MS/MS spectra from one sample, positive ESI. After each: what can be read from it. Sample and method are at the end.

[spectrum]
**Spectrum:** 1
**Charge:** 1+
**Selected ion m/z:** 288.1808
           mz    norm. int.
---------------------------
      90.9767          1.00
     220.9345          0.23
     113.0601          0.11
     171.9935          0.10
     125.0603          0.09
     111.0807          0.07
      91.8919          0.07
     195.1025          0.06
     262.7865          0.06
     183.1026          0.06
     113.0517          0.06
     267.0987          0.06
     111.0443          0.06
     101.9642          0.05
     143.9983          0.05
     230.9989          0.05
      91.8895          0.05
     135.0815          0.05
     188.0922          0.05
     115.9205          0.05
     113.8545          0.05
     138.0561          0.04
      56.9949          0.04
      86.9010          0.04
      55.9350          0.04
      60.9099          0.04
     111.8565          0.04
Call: Tentative composition C14H26NO5+. Another ion of the same compound would help confirm this. Much of the strong signal is not assigned to this ion. Retention time: 229 s.

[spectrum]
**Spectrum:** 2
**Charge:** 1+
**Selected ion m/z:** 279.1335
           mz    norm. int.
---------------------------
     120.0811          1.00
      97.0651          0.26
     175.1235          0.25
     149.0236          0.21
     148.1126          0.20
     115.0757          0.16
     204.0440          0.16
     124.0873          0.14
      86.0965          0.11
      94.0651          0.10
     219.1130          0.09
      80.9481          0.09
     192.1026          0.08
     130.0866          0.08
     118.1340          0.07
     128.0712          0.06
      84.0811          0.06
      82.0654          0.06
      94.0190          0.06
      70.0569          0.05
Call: Small ions: 148.1126 C10H14N+, 124.0873 C6H10N3+, 120.0811 C8H10N+, 115.0757 C6H11O2+, 97.0651 C6H9O+. Possible markers: 120.0811 (phenylalanine immonium). Retention time: 203 s.

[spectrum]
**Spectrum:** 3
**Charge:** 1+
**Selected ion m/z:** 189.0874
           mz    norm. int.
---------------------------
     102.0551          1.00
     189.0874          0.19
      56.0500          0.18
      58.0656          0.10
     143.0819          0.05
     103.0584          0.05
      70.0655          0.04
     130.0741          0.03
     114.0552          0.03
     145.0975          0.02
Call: Assigned ions: 102.0551 C4H8NO2+, 58.0656 C3H8N+, 56.0500 C3H6N+. Tentatively 2-[3-(carboxymethyl)imidazolidin-1-yl]acetic acid, O=C(O)CN1CCN(CC(=O)O)C1 (C7H12N2O4, [M+H]+). Confidence 0.63. Retention time: 183 s.
Chance of each structure for C7H12N2O4 [M+H]+: 2-[3-(carboxymethyl)imidazolidin-1-yl]acetic acid, O=C(O)CN1CCN(CC(=O)O)C1, p=0.63; other, p=0.37

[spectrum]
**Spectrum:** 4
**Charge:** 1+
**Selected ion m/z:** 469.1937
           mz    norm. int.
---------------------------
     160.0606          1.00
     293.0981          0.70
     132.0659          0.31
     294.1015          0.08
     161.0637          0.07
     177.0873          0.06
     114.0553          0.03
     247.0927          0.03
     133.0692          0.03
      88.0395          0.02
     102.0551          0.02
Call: Small ions: 132.0659 C5H10NO3+. Candidate ion formulas, none certain: C20H29N4O9+ (score 0.22, explains 90%). Retention time: 83 s.

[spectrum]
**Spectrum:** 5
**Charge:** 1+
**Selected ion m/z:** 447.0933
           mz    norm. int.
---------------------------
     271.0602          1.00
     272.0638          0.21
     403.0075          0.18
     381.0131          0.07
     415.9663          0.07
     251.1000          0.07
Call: Mass differences fit C6H8O6 to 271.0602. Likely apigenin-7-O-glucuronide, O=C(O)C1OC(Oc2cc(O)c3c(=O)cc(-c4ccc(O)cc4)oc3c2)C(O)C(O)C1O or a close isomer (C21H18O11, [M+H]+). Confidence 0.82. Retention time: 228 s.
Chance of each structure for C21H18O11 [M+H]+: apigenin-7-O-glucuronide, O=C(O)C1OC(Oc2cc(O)c3c(=O)cc(-c4ccc(O)cc4)oc3c2)C(O)C(O)C1O, p=0.28; baicalin, O=C(O)C1OC(Oc2cc3oc(-c4ccccc4)cc(=O)c3c(O)c2O)C(O)C(O)C1O, p=0.05; other, p=0.67

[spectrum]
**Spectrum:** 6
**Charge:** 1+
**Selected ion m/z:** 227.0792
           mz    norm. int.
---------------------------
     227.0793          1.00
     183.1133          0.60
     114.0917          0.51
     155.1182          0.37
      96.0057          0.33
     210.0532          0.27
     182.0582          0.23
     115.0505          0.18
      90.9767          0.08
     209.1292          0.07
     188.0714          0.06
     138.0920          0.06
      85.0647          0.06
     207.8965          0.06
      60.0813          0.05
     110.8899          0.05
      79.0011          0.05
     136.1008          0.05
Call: Mass differences fit NH3 to 210.0532, CH3NO to 182.0582. Peaks explained: 210.0532 C11H9NNaO2+, 188.0714 C11H10NO2+, 182.0582 C10H9NNaO+, 115.0505 C4H7N2O2+, 96.0057 C2H3NNaO2+, 85.0647 C5H9O+. Composition C11H12N2NaO2+; not identified further. Retention time: 165 s.

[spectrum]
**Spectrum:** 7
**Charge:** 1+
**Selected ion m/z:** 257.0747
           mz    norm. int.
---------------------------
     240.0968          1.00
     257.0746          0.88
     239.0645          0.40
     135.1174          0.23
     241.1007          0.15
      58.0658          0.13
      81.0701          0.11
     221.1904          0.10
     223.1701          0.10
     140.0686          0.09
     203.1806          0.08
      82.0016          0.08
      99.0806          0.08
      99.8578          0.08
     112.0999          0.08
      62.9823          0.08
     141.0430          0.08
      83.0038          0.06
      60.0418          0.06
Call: Mass differences fit H2O to 239.0645. Composition C8H14N2NaO6+; not identified further. Another ion of the same compound would help confirm this. Retention time: 356 s.

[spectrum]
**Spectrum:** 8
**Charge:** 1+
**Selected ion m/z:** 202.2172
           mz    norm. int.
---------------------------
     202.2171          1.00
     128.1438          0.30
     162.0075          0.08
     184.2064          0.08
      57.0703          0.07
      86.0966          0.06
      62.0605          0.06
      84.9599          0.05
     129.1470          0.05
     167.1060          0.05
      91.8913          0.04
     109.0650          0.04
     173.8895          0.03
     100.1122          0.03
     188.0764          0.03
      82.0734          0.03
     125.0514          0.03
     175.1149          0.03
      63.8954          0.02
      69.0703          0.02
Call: Mass differences fit H2O to 184.2064. Composition C12H28NO+; not identified further. This scan alone may not settle the call. Confidence 0.96. Retention time: 269 s.

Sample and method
Organism or sample type: Rattus norvegicus
Acquired on: Q Exactive
Sex: male
Dataset: Nicotine Feeding Response Metabolomics
Repository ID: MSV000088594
